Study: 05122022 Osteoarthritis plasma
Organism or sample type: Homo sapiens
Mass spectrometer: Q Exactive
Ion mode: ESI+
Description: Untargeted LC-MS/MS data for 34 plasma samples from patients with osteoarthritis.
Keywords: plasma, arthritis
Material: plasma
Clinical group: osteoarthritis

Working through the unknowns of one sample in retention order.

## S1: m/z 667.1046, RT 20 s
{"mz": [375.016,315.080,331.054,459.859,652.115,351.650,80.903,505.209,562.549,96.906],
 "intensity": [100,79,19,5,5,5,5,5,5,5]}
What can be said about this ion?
Tentative formulas, best first: C30H23N2O16+ (60% of fragment height).

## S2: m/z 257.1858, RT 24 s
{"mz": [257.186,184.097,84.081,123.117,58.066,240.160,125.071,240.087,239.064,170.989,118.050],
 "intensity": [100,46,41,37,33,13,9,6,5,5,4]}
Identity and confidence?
[M+H]+ of C13H24N2O3, probably CC1(C)CC(NC(=O)CCC(=O)O)CC(C)(C)N1.
Candidates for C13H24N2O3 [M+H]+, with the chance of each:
  CC1(C)CC(NC(=O)CCC(=O)O)CC(C)(C)N1, p=71%
  not listed, p=29%
Assigned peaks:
  m/z 58.066 C3H8N+ (loss of C10H17NO3)
  m/z 84.081 C5H10N+ tetrahydropyridinium (piperidine type)
  m/z 118.050 C4H8NO3+ (piece *NC(=O)CCC(=O)O)
  m/z 123.117 C9H15+ (loss of C4H10N2O3)
  m/z 125.071 C6H9N2O+ (loss of C7H16O2)
  m/z 184.097 C9H14NO3+ (loss of C4H11N)
  m/z 240.160 C13H22NO3+ (loss of NH3)
  m/z 257.186 precursor

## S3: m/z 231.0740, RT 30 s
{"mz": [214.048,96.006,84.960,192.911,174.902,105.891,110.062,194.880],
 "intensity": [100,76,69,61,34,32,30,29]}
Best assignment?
Tentatively Kynurenine, Nc1ccccc1C(=O)CC(N)C(=O)O (C10H12N2O3, [M+Na]+).
